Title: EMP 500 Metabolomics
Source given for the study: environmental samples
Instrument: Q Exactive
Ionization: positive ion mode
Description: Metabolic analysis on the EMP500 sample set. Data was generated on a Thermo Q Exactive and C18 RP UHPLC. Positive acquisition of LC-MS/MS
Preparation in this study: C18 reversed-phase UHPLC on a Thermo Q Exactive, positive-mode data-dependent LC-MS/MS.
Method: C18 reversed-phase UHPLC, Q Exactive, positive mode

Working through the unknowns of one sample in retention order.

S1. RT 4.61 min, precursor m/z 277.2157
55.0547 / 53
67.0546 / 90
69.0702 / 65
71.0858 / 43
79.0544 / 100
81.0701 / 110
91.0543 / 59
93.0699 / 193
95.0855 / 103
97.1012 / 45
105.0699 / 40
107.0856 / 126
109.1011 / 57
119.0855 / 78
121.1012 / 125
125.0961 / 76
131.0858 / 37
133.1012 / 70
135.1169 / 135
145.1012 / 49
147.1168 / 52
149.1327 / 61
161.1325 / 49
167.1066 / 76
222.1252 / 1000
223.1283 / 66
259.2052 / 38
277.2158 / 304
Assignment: Ion formula C18H29O2+; adduct and structure open.

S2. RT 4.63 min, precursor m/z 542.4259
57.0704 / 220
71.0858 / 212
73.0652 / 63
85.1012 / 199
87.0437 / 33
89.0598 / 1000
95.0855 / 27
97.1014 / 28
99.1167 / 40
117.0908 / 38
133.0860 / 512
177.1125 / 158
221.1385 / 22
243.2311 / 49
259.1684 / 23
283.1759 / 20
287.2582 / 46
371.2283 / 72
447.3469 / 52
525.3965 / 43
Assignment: Tentatively CCCCCCCCCCCOCCOCCOCCOCCOCCOCCOCCOCCO or a related isomer (C27H56O9, [M+NH4]+).
Candidates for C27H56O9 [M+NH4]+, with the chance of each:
CCCCCCCCCCCOCCOCCOCCOCCOCCOCCOCCOCCO (60%)
not listed (40%)

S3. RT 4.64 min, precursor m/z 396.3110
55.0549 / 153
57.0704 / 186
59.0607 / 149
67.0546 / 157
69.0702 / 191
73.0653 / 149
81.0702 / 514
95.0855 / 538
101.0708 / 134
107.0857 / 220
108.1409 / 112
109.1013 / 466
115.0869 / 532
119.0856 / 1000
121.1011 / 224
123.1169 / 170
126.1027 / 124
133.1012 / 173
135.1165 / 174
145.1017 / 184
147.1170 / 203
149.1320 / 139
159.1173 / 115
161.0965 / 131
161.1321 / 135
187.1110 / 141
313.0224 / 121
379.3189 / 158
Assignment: Ion formula probably C23H42NO4+.

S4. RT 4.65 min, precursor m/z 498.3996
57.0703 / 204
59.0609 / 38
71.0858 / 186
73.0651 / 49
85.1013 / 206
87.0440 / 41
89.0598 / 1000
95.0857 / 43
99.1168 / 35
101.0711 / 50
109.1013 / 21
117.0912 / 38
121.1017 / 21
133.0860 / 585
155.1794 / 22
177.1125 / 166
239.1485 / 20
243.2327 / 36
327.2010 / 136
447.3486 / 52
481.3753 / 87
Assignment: Tentatively CCCCCCCCCCCOCCOCCOCCOCCOCCOCCOCCO or a related isomer (C25H52O8, [M+NH4]+).
Candidates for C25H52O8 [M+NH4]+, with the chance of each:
CCCCCCCCCCCOCCOCCOCCOCCOCCOCCOCCO (53%)
not listed (47%)

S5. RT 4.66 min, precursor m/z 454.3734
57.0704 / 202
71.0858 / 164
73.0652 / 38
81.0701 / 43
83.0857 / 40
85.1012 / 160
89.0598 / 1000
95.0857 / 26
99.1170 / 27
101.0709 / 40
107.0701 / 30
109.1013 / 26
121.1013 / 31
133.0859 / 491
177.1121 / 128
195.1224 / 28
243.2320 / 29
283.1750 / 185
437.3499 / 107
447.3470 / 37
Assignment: Peaks explained: 283.1750 C12H27O7+, 133.0859 C6H13O3+, 89.0598 C4H9O2+, 85.1012 C6H13+, 71.0858 C5H11+, 57.0704 C4H9+. Tentatively CCCCCCCCCCCOCCOCCOCCOCCOCCOCCO or a related isomer (C23H48O7, [M+NH4]+).
Candidates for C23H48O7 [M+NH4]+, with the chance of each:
CCCCCCCCCCCOCCOCCOCCOCCOCCOCCO (67%)
not listed (33%)

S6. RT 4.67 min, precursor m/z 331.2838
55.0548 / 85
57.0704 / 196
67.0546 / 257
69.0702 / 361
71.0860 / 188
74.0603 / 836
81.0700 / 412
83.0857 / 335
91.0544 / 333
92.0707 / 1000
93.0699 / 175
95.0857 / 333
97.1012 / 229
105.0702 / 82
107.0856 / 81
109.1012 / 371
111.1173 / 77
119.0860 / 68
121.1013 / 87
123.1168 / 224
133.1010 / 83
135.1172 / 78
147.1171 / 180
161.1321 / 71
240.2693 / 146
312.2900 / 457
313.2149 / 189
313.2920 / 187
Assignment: C19H39O4+; most likely C19H38O4 as [M+H]+. No structure assigned.

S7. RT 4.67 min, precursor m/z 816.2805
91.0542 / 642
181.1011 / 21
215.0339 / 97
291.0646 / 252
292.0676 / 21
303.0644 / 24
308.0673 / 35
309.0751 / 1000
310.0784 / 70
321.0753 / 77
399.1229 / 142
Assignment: Ion formula probably C50H42NO10+.
Candidates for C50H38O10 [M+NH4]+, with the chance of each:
O=C(Cc1ccccc1)Oc1c(OC(=O)Cc2ccccc2)c(-c2ccc(O)cc2)c(OC(=O)Cc2ccccc2)c(OC(=O)Cc2ccccc2)c1-c1ccc(O)cc1 (45%)
not listed (55%)

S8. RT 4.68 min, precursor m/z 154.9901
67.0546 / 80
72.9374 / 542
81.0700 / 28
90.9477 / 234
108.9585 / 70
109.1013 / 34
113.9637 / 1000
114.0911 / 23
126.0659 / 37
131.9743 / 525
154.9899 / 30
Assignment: Reads as inorganic or metal-containing ion.

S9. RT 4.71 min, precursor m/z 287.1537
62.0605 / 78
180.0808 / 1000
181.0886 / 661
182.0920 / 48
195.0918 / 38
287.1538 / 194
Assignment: C20H19N2+; most likely C20H18N2 as [M+H]+. No structure assigned.

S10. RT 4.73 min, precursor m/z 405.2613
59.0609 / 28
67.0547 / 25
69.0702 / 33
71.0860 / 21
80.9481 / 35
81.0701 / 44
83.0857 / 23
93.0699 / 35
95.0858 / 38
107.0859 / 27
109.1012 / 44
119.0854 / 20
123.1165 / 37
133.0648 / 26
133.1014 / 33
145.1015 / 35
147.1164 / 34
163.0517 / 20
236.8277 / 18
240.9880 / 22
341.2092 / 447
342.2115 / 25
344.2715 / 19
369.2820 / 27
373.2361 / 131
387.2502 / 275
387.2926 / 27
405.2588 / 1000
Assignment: Losses from the precursor: H2O to 387.2502, CH4O to 373.2361. Tentatively misoprostol, CCCCC(C)(O)CC=CC1C(O)CC(=O)C1CCCCCCC(=O)OC or a related isomer (C22H38O5, [M+Na]+). A better scan would help confirm this.
Candidates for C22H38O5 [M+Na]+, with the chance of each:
misoprostol, CCCCC(C)(O)CC=CC1C(O)CC(=O)C1CCCCCCC(=O)OC (24%)
15(R)-15-methyl Prostaglandin F2-alpha methyl ester, CCCCCC(C)(O)C=CC1C(O)CC(O)C1CC=CCCCC(=O)OC (5%)
not listed (71%)

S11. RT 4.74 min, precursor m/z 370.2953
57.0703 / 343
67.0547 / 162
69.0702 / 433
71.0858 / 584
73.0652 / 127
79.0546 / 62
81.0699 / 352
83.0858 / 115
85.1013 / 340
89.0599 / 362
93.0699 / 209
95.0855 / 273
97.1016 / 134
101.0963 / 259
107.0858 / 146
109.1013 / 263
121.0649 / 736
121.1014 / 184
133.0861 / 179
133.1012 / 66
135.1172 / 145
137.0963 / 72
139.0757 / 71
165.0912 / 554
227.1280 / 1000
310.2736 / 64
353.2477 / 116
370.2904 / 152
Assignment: C21H40NO4+; most likely C21H36O4 as [M+NH4]+. No structure assigned. A better scan would help confirm this.

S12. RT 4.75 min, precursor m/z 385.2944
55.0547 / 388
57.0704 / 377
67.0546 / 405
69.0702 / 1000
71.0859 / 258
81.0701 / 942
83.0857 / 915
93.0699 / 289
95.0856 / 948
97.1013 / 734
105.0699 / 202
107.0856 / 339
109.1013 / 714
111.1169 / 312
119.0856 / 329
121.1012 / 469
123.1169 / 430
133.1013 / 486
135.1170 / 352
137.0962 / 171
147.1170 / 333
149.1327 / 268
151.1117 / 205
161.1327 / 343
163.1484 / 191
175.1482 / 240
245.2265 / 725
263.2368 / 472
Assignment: Peaks explained: 95.0856 C7H11+, 81.0701 C6H9+, 69.0702 C5H9+. C22H41O5+; most likely C22H40O5 as [M+H]+. No structure assigned.

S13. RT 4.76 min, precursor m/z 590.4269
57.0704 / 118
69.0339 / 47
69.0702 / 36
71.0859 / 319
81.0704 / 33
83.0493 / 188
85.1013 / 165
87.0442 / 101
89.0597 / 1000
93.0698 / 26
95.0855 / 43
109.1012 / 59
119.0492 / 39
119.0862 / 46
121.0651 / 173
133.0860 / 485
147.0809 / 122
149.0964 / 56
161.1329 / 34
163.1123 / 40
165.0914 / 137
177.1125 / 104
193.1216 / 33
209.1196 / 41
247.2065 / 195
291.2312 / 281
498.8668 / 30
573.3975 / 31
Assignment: Tentatively CCCCCCCCCc1ccc(OCCOCCOCCOCCOCCOCCOCCOCCO)cc1 or a related isomer (C31H56O9, [M+NH4]+). Class: Phenol ethers.
Candidates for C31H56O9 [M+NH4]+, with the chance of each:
CCCCCCCCCc1ccc(OCCOCCOCCOCCOCCOCCOCCOCCO)cc1 (42%)
CCCCCCC(C)(C)c1ccc(OCCOCCOCCOCCOCCOCCOCCOCCO)cc1 (7%)
CCC(C)CCC(CC)c1ccc(OCCOCCOCCOCCOCCOCCOCCOCCO)cc1 (3%)
not listed (48%)

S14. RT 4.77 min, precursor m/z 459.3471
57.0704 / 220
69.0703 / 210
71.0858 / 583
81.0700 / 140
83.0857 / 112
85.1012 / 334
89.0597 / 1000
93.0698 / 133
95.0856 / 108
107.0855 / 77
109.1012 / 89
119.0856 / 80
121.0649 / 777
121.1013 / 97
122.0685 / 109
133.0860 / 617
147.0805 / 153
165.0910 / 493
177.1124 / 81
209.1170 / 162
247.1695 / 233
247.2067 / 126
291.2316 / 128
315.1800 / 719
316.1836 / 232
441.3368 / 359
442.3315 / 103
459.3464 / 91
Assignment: Losses from the precursor: H2O to 441.3368. Ion formula probably C29H47O4+. A better scan would help confirm this.

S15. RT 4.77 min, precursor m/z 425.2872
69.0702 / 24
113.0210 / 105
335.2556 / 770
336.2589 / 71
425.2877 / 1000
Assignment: Tentatively Span 40, CCCCCCCCCCCCCCCC(=O)OCC(O)C1OCC(O)C1O or a related isomer (C22H42O6, [M+Na]+).
Candidates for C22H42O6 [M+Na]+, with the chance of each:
Span 40, CCCCCCCCCCCCCCCC(=O)OCC(O)C1OCC(O)C1O (39%)
not listed (61%)

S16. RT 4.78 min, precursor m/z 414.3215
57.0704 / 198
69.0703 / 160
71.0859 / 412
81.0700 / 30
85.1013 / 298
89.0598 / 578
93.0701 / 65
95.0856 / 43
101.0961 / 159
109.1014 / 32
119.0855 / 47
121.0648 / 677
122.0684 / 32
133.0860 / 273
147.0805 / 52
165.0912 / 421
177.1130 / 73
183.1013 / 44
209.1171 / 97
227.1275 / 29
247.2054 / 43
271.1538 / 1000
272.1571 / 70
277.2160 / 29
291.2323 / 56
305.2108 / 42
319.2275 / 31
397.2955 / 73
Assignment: Main product ions: 271.1538 C14H23O5+, 165.0912 C10H13O2+, 121.0648 C8H9O+, 85.1013 C6H13+, 71.0859 C5H11+, 57.0704 C4H9+. Tentatively nonoxynol 4, CCCCCCCCCc1ccc(OCCOCCOCCOCCO)cc1 or a related isomer (C23H40O5, [M+NH4]+).
Candidates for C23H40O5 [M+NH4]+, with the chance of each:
CCCCCCC(C)(C)c1ccc(OCCOCCOCCOCCO)cc1 (30%)
nonoxynol 4, CCCCCCCCCc1ccc(OCCOCCOCCOCCO)cc1 (19%)
not listed (51%)

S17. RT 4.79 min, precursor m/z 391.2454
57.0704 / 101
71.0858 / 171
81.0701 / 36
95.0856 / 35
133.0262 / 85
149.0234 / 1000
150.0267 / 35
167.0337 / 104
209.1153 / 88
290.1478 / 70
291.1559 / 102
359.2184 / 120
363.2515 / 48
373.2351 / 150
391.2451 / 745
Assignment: Losses from the precursor: H2O to 373.2351. C21H36NaO5+; most likely C21H36O5 as [M+Na]+. No structure assigned. A better scan would help confirm this.

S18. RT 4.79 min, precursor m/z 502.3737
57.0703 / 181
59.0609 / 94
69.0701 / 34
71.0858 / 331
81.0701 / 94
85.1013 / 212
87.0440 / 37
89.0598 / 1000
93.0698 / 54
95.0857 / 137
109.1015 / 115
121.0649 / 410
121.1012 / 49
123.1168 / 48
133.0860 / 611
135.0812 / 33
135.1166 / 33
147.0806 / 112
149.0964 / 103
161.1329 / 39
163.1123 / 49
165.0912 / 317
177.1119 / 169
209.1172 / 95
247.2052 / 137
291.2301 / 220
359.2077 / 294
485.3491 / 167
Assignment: Losses from the precursor: NH3 to 485.3491. Fragments: 121.0649 C8H9O+, 71.0858 C5H11+. Tentatively CCCCCCCCCc1ccc(OCCOCCOCCOCCOCCOCCO)cc1 or a related isomer (C27H48O7, [M+NH4]+).
Candidates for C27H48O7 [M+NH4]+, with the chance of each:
CCCCCCCCCc1ccc(OCCOCCOCCOCCOCCOCCO)cc1 (19%)
CCCCCCC(C)(C)c1ccc(OCCOCCOCCOCCOCCOCCO)cc1 (6%)
CCCCCCCCCc1ccccc1OCCOCCOCCOCCOCCOCCO (3%)
not listed (72%)

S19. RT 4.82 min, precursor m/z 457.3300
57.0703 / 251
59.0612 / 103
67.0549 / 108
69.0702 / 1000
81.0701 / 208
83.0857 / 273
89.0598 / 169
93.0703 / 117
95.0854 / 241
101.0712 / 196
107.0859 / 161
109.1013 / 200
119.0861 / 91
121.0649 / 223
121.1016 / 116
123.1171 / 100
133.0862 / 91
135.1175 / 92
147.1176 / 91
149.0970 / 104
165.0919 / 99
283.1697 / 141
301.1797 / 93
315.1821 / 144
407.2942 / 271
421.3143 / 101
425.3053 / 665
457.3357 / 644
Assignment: Losses from the precursor: CH4O to 425.3053. Ranked ion formulas (unconfirmed): C29H45O4+ 0.79. Under C29H45O4+: fragment formulas: 425.3053 C28H41O3+, 407.2942 C28H39O2+, 95.0854 C7H11+, 83.0857 C6H11+, 69.0702 C5H9+, 57.0703 C4H9+. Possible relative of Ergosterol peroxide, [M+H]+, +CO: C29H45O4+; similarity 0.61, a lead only.
